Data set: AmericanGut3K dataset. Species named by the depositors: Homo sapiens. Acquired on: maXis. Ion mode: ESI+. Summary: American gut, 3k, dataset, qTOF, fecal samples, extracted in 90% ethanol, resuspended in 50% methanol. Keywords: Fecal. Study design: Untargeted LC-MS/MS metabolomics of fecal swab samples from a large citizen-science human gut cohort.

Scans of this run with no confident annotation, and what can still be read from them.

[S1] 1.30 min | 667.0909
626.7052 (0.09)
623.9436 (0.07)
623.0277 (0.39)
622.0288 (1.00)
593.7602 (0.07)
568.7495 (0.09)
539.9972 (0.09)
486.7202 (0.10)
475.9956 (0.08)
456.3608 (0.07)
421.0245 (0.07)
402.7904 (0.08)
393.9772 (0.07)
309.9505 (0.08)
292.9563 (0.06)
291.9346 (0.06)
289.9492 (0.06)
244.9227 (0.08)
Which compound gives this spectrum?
Unknown.

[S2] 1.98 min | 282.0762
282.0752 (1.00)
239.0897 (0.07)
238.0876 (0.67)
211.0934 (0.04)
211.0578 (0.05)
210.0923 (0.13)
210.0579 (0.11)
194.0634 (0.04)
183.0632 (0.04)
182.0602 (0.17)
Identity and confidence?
Tentative composition C16H12NO4+. A better scan would help confirm this.

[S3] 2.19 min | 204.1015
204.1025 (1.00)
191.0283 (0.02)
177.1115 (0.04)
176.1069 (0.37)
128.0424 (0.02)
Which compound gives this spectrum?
C12H14NO2+; most likely C12H13NO2 as [M+H]+. No structure assigned. A better scan would help confirm this.
Peak assignments: 176.1069 C11H14NO+ (loss of CO); 204.1025 C12H14NO2+ precursor

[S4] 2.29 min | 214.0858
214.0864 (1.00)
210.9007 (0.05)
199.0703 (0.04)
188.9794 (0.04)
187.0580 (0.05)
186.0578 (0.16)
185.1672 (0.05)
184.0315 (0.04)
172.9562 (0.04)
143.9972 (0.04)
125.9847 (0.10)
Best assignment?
Tentative composition C13H12NO2+. A better scan would help confirm this.

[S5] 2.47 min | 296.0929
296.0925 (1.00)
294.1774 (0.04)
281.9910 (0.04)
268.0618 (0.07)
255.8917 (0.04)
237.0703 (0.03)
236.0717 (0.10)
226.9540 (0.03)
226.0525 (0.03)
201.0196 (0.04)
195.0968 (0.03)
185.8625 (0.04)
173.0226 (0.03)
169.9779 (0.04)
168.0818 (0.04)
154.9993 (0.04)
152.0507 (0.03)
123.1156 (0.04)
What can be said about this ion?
Tentative composition C17H14NO4+. A better scan would help confirm this.

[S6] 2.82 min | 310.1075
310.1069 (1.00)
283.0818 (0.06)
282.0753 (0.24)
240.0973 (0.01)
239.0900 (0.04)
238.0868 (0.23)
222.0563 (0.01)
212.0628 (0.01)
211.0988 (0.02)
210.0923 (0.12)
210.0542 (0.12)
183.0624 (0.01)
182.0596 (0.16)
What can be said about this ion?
Tentative composition C18H16NO4+.
Peak assignments: 182.0596 C12H8NO+; 210.0542 C13H8NO2+; 210.0923 C14H12NO+; 238.0868 C15H12NO2+ (loss of C3H4O2); 282.0753 C16H12NO4+ (loss of C2H4); 283.0818 C16H13NO4+•; 310.1069 C18H16NO4+ precursor

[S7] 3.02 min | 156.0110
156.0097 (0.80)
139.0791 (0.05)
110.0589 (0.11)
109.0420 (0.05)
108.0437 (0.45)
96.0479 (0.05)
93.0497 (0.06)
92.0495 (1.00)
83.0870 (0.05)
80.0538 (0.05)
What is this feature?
[M+H-H2O]+ of C6H7NO3S, probably Sulfanilic acid, Nc1ccc(S(=O)(=O)O)cc1.
Chance of each structure for C6H7NO3S [M+H-H2O]+: Sulfanilic acid, Nc1ccc(S(=O)(=O)O)cc1 0.85; none of these 0.15
Peak assignments: 92.0495 C6H6N+ from *c1ccc(N)cc1; 108.0437 C6H6NO+ (loss of OS); 156.0097 C6H6NO2S+ precursor

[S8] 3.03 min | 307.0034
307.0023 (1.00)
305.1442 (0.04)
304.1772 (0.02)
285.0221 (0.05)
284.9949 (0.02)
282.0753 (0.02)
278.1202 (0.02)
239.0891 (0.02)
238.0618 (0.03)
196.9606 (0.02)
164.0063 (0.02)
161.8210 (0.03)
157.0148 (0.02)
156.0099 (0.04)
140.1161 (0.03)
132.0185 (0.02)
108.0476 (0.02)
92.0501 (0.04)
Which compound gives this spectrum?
Composition C10H9ClN4NaO2S+; not identified further. This ion alone may not settle the call.

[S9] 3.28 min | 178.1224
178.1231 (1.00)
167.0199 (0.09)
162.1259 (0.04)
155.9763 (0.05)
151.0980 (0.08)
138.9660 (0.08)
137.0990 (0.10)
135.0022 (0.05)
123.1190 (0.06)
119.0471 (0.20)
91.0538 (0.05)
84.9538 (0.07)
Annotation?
Tentative composition C11H16NO+.

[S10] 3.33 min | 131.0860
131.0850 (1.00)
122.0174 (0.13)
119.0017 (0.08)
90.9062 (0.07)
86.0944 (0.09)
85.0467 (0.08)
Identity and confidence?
Composition C10H11+; not identified further. A better scan would help confirm this.

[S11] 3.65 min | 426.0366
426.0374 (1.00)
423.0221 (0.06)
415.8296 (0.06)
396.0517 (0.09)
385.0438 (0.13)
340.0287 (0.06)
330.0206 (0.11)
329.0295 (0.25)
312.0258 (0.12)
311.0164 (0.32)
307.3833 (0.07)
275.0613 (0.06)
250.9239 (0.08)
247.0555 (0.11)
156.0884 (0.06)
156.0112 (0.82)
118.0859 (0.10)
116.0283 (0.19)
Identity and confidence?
Tentative composition C15H16N5O4S3+. A better scan would help confirm this.
Chance of each structure for C15H15N5O4S3 [M+H]+: Cc1nnc(NS(=O)(=O)c2ccc(NS(=O)(=O)c3ccc(N)cc3)cc2)s1 (in silico) 0.12; none of these 0.88
Peak assignments: 116.0283 C3H6N3S+; 156.0112 C6H6NO2S+; 156.0884 C5H10N5O+; 250.9239 C5H3N2O4S3+; 426.0374 C15H16N5O4S3+ precursor

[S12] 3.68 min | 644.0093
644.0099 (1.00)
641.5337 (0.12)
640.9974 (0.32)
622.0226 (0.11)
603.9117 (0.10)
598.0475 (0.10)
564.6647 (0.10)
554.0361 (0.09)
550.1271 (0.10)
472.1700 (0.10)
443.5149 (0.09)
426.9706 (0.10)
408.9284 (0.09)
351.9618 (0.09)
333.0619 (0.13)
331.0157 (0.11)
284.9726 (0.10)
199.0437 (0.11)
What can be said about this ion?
No annotation.

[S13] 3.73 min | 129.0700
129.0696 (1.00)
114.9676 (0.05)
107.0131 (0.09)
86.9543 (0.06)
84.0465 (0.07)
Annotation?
Tentative composition C10H9+.

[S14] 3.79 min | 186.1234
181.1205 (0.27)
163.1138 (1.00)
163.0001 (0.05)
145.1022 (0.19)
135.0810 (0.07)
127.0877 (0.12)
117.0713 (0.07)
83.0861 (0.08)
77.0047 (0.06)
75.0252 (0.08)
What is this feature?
By mass alone: 83.0861 C6H11+.

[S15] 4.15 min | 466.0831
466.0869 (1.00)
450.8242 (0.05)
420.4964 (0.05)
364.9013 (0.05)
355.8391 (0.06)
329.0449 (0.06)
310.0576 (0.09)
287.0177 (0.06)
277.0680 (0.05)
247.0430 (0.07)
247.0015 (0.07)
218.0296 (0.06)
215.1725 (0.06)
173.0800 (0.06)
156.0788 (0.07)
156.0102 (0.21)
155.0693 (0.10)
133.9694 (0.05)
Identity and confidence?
Tentative composition C18H20N5O6S2+. A better scan would help confirm this.
Chance of each structure for C18H19N5O6S2 [M+H]+: COc1cc(NS(=O)(=O)c2ccc(NS(=O)(=O)c3ccc(N)cc3)cc2)nc(OC)n1 0.12; COc1ncnc(NS(=O)(=O)c2ccc(NS(=O)(=O)c3ccc(N)cc3)cc2)c1OC 0.12; none of these 0.76
Peak assignments: 155.0693 C8H11O3+; 156.0102 C6H6NO2S+; 173.0800 C8H13O4+; 247.0430 C13H11O3S+; 466.0869 C18H20N5O6S2+ precursor

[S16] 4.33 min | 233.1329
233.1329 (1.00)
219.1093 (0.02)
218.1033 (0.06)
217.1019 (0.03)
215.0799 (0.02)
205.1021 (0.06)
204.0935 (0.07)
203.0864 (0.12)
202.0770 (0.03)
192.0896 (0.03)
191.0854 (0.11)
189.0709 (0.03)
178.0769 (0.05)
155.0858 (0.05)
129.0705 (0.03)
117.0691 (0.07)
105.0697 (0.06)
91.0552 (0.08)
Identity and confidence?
Composition C18H17+; not identified further. A better scan would help confirm this.
Peak assignments: 105.0697 C8H9+; 117.0691 C9H9+; 129.0705 C10H9+; 155.0858 C12H11+ (loss of C6H6); 178.0769 C14H10+•; 191.0854 C15H11+ (loss of C3H6); 203.0864 C16H11+ (loss of C2H6); 204.0935 C16H12+•; 217.1019 C17H13+ (loss of CH4); 233.1329 C18H17+ precursor

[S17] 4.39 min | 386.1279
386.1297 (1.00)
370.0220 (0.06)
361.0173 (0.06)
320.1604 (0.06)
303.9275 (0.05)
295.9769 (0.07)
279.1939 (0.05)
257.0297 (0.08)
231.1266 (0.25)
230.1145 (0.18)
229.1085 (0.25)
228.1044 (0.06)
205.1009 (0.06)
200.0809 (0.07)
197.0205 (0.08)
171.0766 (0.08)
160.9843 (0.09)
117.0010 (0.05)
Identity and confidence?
Tentative composition C18H20N5O3S+. A better scan would help confirm this.

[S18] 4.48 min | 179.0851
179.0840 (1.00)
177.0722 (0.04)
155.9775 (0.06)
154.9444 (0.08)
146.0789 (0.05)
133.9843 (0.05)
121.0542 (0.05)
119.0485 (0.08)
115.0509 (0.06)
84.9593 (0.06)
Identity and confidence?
Tentative composition C14H11+.

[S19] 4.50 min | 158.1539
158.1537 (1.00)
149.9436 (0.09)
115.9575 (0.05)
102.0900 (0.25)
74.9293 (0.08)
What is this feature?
Composition C9H20NO+; not identified further. A better scan would help confirm this.

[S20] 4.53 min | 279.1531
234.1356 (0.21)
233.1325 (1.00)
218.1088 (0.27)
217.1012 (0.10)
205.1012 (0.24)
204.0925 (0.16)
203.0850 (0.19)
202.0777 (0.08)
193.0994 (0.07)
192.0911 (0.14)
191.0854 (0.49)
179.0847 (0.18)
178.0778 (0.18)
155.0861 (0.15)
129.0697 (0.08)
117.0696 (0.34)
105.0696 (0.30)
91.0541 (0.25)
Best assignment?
By mass alone: 129.0697 C10H9+, 117.0696 C9H9+, 105.0696 C8H9+, 91.0541 C7H7+.

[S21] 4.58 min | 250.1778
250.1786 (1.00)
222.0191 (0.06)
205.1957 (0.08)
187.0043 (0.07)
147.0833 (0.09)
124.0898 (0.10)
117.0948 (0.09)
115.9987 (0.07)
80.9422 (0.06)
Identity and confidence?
Composition C13H25NNaO2+; not identified further. This ion alone may not settle the call.

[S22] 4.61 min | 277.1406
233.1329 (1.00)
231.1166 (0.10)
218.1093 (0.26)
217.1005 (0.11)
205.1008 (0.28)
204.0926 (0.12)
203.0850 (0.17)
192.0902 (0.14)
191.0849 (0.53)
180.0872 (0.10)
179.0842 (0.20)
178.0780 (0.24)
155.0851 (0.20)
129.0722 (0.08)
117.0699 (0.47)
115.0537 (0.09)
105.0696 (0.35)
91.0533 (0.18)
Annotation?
Composition C14H22NaO4+; not identified further. This ion alone may not settle the call.

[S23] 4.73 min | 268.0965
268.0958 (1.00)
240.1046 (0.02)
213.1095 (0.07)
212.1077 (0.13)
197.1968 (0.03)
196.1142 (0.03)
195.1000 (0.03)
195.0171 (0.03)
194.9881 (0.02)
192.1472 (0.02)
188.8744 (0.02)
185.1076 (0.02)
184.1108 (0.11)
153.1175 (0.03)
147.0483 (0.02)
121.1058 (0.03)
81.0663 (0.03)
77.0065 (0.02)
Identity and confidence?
Tentative composition C16H14NO3+.

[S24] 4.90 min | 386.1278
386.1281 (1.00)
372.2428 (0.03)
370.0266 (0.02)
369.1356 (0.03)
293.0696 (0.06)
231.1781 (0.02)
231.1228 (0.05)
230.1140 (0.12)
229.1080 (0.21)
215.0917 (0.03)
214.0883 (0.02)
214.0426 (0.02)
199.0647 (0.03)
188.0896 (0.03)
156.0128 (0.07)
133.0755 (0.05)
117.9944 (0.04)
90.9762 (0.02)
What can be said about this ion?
C18H20N5O3S+; most likely C18H19N5O3S as [M+H]+. No structure assigned.
Peak assignments: 133.0755 C8H9N2+; 199.0647 C7H11N4OS+; 214.0426 C11H8N3S+; 214.0883 C10H16NO2S+; 215.0917 C11H11N4O+; 229.1080 C12H13N4O+; 231.1228 C12H15N4O+; 293.0696 C12H13N4O3S+ (loss of C6H7N); 386.1281 C18H20N5O3S+ precursor

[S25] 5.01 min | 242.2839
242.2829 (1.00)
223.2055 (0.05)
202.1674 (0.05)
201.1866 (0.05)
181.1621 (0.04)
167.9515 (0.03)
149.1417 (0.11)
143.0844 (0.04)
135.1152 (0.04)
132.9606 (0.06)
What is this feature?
Tentative composition C16H36N+.
